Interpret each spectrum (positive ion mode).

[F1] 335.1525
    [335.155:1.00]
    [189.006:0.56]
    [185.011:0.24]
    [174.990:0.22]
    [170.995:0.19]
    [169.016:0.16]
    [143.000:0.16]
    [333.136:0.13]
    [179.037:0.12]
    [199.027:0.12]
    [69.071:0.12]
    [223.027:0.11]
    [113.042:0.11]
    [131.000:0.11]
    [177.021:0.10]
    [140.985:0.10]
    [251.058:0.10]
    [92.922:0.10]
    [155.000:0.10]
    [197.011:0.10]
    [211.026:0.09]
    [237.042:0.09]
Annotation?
Low-mass fragments fit 69.071 C5H9+. tR 11.0 min.

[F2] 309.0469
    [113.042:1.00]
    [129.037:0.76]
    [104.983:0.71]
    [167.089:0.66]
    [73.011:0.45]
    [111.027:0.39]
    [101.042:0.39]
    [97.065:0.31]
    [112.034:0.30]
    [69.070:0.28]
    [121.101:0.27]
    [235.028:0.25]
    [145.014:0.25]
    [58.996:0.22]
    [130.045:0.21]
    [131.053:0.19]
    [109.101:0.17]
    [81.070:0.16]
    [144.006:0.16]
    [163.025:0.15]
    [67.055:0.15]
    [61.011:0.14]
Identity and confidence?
Formula candidates: C11H17O6S2+, score 0.45. Low-mass fragments fit 97.065 C6H9O+, 81.070 C6H9+, 69.070 C5H9+, 67.055 C5H7+. tR 11.1 min.

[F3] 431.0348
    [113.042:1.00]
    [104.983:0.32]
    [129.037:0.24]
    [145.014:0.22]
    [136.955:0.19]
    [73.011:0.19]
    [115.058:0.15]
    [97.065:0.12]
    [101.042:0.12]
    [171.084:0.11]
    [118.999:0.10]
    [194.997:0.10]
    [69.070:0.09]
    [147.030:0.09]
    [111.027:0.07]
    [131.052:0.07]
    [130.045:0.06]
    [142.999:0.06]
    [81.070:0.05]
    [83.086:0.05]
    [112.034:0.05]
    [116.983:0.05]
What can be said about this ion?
Low-mass fragments fit 97.065 C6H9O+, 83.086 C6H11+, 81.070 C6H9+, 69.070 C5H9+. tR 11.1 min.

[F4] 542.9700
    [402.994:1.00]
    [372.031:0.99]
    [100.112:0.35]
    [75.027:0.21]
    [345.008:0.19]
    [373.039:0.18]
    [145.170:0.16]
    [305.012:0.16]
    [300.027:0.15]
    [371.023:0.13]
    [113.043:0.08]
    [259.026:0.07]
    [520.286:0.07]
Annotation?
Low-mass fragments fit 145.170 C8H21N2+, 100.112 C6H14N+. tR 11.1 min.

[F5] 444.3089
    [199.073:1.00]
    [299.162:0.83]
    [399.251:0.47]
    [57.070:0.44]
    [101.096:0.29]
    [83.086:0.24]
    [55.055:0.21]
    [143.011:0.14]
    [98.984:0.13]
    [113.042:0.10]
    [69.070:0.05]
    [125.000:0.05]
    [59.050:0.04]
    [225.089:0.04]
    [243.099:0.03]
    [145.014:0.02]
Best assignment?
Likely formula C20H43O7P ([M+NH4]+, ion C20H47NO7P+). tR 11.1 min.
Fragment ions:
  m/z 55.055 C4H7+
  m/z 57.070 C4H9+
  m/z 59.050 C3H7O+
  m/z 69.070 C5H9+
  m/z 83.086 C6H11+
  m/z 98.984 H4O4P+
  m/z 101.096 C6H13O+
  m/z 125.000 C2H6O4P+
  m/z 143.011 C2H8O5P+
  m/z 199.073 C6H16O5P+
  m/z 299.162 C12H28O6P+
  m/z 399.251 C18H40O7P+

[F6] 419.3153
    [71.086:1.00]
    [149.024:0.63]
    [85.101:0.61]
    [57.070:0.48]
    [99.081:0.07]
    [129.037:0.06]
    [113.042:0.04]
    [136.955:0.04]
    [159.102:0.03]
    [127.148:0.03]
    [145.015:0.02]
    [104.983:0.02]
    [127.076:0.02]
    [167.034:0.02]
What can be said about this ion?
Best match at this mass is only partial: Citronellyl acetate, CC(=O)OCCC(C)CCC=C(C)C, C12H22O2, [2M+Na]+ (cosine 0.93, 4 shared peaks). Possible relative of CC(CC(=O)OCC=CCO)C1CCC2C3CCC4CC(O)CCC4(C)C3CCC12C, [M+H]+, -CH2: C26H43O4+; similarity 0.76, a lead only. Formula candidates: C26H43O4+, score 0.72. If C26H43O4+: assigned ions: 149.024 C8H5O3+, 99.081 C6H11O+, 85.101 C6H13+, 71.086 C5H11+, 57.070 C4H9+. tR 11.2 min.

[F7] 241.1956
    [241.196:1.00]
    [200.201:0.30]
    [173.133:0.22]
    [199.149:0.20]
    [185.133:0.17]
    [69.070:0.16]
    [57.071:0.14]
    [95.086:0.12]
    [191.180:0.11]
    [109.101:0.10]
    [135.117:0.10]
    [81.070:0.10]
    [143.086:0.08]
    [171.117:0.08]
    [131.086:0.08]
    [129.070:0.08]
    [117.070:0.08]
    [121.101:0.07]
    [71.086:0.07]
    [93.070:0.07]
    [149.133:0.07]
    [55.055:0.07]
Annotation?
Best ion formula, uncertain: C18H25+. tR 11.2 min.
Fragment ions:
  m/z 55.055 C4H7+
  m/z 57.071 C4H9+
  m/z 69.070 C5H9+
  m/z 71.086 C5H11+
  m/z 81.070 C6H9+
  m/z 93.070 C7H9+
  m/z 95.086 C7H11+
  m/z 109.101 C8H13+
  m/z 117.070 C9H9+
  m/z 121.101 C9H13+
  m/z 129.070 C10H9+
  m/z 131.086 C10H11+
  m/z 135.117 C10H15+
  m/z 143.086 C11H11+
  m/z 149.133 C11H17+
  m/z 171.117 C13H15+
  m/z 173.133 C13H17+
  m/z 185.133 C14H17+
  m/z 191.180 C14H23+
  m/z 199.149 C15H19+
  m/z 241.196 precursor

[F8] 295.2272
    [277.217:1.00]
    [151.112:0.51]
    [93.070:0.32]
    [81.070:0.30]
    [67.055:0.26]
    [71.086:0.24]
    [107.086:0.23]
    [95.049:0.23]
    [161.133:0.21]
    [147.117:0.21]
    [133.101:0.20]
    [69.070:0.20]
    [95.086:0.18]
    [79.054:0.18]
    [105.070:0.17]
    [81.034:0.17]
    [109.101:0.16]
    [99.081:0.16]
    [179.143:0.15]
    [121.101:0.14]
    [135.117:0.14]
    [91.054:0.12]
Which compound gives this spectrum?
Likely formula C18H30O3 ([M+H]+, ion C18H31O3+). Class: Fatty Acyls. tR 11.2 min.
Fragment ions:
  m/z 67.055 C5H7+
  m/z 69.070 C5H9+
  m/z 71.086 C5H11+
  m/z 79.054 C6H7+
  m/z 81.034 C5H5O+
  m/z 81.070 C6H9+
  m/z 91.054 C7H7+
  m/z 93.070 C7H9+
  m/z 95.049 C6H7O+
  m/z 95.086 C7H11+
  m/z 99.081 C6H11O+
  m/z 105.070 C8H9+
  m/z 107.086 C8H11+
  m/z 109.101 C8H13+
  m/z 121.101 C9H13+
  m/z 133.101 C10H13+
  m/z 135.117 C10H15+
  m/z 147.117 C11H15+
  m/z 151.112 C10H15O+
  m/z 161.133 C12H17+
  m/z 179.143 C12H19O+
  m/z 277.217 C18H29O2+

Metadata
MS platform: Q Exactive
Method: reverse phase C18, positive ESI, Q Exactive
Extract: methanol-water 4:1
Material: Onions
Title: Burger ingredients common human diet
